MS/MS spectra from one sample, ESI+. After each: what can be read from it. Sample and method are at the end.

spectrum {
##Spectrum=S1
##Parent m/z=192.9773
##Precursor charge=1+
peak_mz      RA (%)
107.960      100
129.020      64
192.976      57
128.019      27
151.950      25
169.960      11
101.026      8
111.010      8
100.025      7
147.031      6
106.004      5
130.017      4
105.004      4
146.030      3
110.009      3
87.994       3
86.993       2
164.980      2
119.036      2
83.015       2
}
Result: Likely calcium adduct ion: CaC3H4N3O3Na+. Confidence 0.76. Eluted at 32 s.

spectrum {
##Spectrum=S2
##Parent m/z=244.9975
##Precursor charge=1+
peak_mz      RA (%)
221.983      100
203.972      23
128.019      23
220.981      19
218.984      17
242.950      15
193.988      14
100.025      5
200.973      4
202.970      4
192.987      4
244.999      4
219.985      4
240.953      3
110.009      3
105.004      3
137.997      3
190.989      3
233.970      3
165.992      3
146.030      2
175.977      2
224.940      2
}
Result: Likely inorganic or metal-containing ion. Confidence 0.80. Eluted at 33 s.

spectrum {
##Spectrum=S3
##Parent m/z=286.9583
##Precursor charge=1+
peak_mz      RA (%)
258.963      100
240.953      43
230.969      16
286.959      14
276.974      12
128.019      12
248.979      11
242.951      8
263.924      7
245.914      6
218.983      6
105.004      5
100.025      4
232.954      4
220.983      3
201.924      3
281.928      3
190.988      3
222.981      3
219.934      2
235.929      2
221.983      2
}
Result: Likely inorganic or metal-containing ion. Confidence 0.80. Eluted at 33 s.

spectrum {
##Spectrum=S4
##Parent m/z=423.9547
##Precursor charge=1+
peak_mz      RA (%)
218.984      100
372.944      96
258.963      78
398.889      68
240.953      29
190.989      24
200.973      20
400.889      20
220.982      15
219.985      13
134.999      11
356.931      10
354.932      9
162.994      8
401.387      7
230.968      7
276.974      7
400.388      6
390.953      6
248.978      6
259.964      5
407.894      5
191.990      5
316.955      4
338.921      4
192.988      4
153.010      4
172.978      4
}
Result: Likely inorganic or metal-containing ion. Confidence 0.80. Eluted at 33 s.

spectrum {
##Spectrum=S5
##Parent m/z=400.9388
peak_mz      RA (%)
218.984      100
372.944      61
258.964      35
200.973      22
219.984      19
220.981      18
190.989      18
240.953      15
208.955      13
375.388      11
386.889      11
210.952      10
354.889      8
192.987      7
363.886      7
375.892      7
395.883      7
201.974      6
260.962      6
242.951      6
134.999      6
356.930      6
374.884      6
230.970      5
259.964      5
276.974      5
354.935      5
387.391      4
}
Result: Likely inorganic or metal-containing ion. Confidence 0.80. Eluted at 34 s.

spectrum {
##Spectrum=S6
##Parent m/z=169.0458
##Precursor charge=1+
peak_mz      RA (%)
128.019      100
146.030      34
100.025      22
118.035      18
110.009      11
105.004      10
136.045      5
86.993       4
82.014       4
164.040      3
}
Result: Likely magnesium adduct ion: MgC5H9N2O3+. Confidence 0.93. Eluted at 34 s.

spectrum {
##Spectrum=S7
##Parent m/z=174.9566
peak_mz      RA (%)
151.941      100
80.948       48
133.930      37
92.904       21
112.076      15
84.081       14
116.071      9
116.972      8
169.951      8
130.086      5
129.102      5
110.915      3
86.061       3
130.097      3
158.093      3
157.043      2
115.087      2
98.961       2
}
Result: Likely inorganic or metal-containing ion. A better scan would help confirm this. Confidence 0.78. Eluted at 36 s.

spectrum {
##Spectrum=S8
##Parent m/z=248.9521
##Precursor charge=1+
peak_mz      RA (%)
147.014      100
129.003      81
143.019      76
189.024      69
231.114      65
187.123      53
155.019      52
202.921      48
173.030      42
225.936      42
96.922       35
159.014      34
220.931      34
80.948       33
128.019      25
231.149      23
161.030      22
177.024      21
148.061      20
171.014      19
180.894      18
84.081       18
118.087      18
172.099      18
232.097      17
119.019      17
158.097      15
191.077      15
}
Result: Likely inorganic or metal-containing ion. A better scan would help confirm this. Confidence 0.78. Eluted at 36 s.

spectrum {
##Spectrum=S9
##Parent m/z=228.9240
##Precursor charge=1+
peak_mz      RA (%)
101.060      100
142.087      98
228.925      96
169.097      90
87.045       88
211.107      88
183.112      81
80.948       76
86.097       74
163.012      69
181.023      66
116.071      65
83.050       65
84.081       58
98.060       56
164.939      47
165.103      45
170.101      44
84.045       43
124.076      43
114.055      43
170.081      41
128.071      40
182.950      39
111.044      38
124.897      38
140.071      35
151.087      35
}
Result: Likely inorganic or metal-containing ion. A better scan would help confirm this. Confidence 0.78. Eluted at 36 s.

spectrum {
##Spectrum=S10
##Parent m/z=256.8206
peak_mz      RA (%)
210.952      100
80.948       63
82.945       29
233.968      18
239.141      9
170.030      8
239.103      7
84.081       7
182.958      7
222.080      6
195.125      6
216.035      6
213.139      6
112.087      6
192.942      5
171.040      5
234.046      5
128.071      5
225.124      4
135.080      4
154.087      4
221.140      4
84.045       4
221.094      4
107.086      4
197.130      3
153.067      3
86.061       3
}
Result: Likely inorganic or metal-containing ion. A better scan would help confirm this. Confidence 0.78. Eluted at 37 s.

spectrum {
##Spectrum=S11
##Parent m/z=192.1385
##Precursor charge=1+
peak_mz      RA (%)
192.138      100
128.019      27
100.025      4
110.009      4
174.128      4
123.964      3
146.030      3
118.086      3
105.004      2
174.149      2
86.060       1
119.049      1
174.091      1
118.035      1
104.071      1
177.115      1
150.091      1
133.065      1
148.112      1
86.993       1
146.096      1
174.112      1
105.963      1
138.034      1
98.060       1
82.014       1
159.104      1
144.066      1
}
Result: Ion formula probably C12H18NO+. Eluted at 39 s.

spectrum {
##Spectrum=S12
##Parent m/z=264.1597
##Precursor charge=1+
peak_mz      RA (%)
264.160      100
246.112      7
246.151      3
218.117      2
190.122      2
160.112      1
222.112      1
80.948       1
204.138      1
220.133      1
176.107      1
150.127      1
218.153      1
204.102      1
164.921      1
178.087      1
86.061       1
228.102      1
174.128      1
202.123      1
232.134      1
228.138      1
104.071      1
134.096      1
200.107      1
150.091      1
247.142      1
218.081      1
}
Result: Ion formula C15H22NO3+; adduct and structure open. Eluted at 39 s.

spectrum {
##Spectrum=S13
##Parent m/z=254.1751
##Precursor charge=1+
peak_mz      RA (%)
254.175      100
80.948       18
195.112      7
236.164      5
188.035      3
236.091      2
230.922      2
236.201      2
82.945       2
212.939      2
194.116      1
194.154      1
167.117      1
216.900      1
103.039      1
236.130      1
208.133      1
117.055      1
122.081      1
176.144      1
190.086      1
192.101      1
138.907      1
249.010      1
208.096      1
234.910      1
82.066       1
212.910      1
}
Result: Ion formula probably C14H24NO3+. Another ion of the same compound would help confirm this. Eluted at 40 s.

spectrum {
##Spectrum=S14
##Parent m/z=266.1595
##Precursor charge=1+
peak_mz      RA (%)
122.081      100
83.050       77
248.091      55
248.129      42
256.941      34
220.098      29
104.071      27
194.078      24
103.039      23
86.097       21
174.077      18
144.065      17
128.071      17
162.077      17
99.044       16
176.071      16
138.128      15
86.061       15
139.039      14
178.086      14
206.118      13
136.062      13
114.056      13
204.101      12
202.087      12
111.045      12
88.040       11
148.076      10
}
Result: Ion formula probably C11H24NO6+. The call may need more than this one scan. Confidence 0.67. Eluted at 52 s.
Peak formulas, by exact mass: 83.050 C5H7O+; 99.044 C5H7O2+; 103.039 C4H7O3+; 111.045 C6H7O2+; 139.039 C7H7O3+; 162.077 C6H12NO4+; 178.086 C10H12NO2+

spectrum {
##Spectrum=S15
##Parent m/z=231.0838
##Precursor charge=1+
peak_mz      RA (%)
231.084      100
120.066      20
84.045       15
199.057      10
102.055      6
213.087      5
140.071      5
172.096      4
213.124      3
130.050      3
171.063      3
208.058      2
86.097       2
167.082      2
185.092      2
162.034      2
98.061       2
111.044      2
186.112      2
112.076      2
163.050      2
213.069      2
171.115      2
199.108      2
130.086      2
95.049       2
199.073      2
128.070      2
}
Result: Precursor loses CH4O to 199.057, C2H4O2 to 171.063. By mass alone: 167.082 C8H11N2O2+, 140.071 C7H10NO2+, 120.066 C4H10NO3+, 112.076 C6H10NO+, 102.055 C4H8NO2+, 98.061 C5H8NO+, 95.049 C6H7O+. Eluted at 53 s.

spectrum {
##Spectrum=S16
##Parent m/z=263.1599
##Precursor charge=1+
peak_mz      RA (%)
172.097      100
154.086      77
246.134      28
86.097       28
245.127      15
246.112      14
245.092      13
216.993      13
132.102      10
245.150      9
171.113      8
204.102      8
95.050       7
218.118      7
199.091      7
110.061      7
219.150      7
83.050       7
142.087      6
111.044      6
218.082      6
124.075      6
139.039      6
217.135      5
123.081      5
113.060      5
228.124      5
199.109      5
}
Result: Tentative formulas, best first: C11H23N2O5+, score 0.95. Top candidate: [M+H]+ of C11H22N2O5. Under C11H23N2O5+: peaks explained: 246.134 C11H20NO5+, 245.150 C11H21N2O4+, 228.124 C11H18NO4+, 172.097 C8H14NO3+, 171.113 C8H15N2O2+, 154.086 C8H12NO2+, 142.087 C7H12NO2+, 139.039 C7H7O3+, 132.102 C6H14NO2+, 124.075 C7H10NO+, 123.081 C8H11O+, 113.060 C6H9O2+, 111.044 C6H7O2+, 110.061 C6H8NO+, 95.050 C6H7O+, 86.097 C5H12N+, 83.050 C5H7O+. Precursor loses NH3 to 246.134, C3H9NO2 to 172.097. Eluted at 53 s.

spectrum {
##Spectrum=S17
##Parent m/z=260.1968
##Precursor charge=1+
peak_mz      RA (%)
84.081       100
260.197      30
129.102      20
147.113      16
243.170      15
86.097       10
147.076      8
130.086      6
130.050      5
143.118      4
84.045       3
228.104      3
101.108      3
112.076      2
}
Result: Tentatively H-Lys-Leu-OH, CC(C)CC(NC(=O)C(N)CCCCN)C(=O)O or a related isomer (C12H25N3O3, [M+H]+). Likely class: Carboxylic acids and derivatives. Confidence 0.56. Eluted at 55 s.
Peak formulas, by exact mass: 84.081 C5H10N+; 86.097 C5H12N+; 129.102 C6H13N2O+; 130.050 C5H8NO3+; 130.086 C6H12NO2+; 143.118 C7H15N2O+; 147.076 C5H11N2O3+; 147.113 C6H15N2O2+; 243.170 C12H23N2O3+; 260.197 precursor
Possible structures for C12H25N3O3 [M+H]+ (probability): H-Lys-Leu-OH, CC(C)CC(NC(=O)C(N)CCCCN)C(=O)O: 56%; Lysyl-Isoleucine, CCC(C)C(NC(=O)C(N)CCCCN)C(=O)O: 4%; other: 40%

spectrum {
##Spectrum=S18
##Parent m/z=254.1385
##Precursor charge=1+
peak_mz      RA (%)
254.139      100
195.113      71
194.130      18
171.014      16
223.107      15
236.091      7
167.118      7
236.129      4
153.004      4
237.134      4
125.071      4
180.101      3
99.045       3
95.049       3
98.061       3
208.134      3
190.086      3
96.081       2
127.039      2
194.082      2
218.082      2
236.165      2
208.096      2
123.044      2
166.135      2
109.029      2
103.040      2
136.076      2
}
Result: Ion formula C13H20NO4+; adduct and structure open. Another ion of the same compound would help confirm this. Eluted at 56 s.

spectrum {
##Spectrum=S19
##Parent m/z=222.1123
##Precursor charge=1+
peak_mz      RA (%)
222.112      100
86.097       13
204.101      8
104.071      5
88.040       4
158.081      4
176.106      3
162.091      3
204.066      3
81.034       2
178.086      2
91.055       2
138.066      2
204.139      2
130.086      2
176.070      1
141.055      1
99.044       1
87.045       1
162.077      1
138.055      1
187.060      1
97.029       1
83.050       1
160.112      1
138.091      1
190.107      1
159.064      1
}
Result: Likely formula C12H15NO3 ([M+H]+, ion C12H16NO3+). Confidence 0.82. Eluted at 57 s.
Peak formulas, by exact mass: 81.034 C5H5O+; 83.050 C5H7O+; 86.097 C5H12N+; 87.045 C4H7O2+; 88.040 C3H6NO2+; 91.055 C7H7+; 97.029 C5H5O2+; 99.044 C5H7O2+; 104.071 C4H10NO2+; 130.086 C6H12NO2+; 138.055 C7H8NO2+; 138.091 C8H12NO+; 141.055 C7H9O3+; 158.081 C7H12NO3+; 160.112 C11H14N+; 162.091 C10H12NO+; 176.070 C10H10NO2+; 178.086 C10H12NO2+; 222.112 precursor

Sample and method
Source given for the study: environmental samples
Mass spectrometer: Q Exactive
This injection: extract: solid phase extraction (PPL), methanol elution; method: C18 reverse phase, Q Exactive; material: seawater dissolved organic matter; setting: reef; depth (m): 10
Title: DOM samples from Aruba 2019
Keywords: dissolved organic matter
